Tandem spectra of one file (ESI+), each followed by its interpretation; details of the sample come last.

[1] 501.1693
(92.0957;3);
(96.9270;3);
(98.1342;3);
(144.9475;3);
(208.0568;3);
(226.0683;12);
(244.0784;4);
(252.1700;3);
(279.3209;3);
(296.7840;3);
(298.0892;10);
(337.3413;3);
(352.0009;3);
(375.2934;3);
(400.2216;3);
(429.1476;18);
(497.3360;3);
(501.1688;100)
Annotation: Composition C19H30N2NaO12+; not identified further. Another ion of the same compound would help confirm this. Energy setting: 30.

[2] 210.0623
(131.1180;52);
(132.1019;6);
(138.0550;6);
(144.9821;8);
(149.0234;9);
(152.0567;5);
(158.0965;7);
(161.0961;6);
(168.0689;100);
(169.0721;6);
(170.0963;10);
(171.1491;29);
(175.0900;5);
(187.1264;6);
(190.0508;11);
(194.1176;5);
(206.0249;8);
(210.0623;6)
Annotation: Composition C7H8N5O3+; not identified further. A better scan would help confirm this. Much of the strong signal is not assigned to this ion.

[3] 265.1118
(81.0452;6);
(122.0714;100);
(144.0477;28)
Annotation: Best ion formula, uncertain: C12H17N4OS+. This spectrum alone may not be enough to confirm it. Confidence 0.71. Energy setting: 30.

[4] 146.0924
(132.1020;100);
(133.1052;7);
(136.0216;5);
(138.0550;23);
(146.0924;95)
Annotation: Composition C5H12N3O2+; not identified further. A better scan would help confirm this. Much of the strong signal is not assigned to this ion.

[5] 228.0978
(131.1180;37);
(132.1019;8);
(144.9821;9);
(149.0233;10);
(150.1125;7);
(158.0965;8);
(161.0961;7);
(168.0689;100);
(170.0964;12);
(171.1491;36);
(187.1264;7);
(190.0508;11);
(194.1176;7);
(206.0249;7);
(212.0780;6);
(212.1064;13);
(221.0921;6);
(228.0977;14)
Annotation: Composition C9H14N3O4+; not identified further. A better scan would help confirm this. Much of the strong signal is not assigned to this ion.

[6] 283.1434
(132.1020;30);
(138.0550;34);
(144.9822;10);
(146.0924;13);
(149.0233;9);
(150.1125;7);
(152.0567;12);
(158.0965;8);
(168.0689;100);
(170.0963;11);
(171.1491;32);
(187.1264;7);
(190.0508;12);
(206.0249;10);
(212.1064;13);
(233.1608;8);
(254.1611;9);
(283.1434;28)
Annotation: Fragments with one fitting formula: 170.0963 C12H12N+, 158.0965 C11H12N+, 150.1125 C6H16NO3+, 146.0924 C5H12N3O2+, 138.0550 C7H8NO2+, 132.1020 C6H14NO2+.

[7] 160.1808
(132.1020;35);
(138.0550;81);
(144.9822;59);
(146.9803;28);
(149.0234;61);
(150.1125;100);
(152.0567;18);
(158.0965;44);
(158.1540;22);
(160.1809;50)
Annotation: Composition C8H22N3+; not identified further. A better scan would help confirm this. Much of the strong signal is not assigned to this ion.

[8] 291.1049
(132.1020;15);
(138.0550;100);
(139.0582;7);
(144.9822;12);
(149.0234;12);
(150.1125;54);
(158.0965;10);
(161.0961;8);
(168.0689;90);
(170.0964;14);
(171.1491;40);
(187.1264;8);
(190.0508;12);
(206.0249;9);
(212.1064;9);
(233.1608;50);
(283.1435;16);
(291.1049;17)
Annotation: Fragments with one fitting formula: 161.0961 C11H13O+, 149.0234 C8H5O3+, 138.0550 C7H8NO2+, 132.1020 C6H14NO2+.
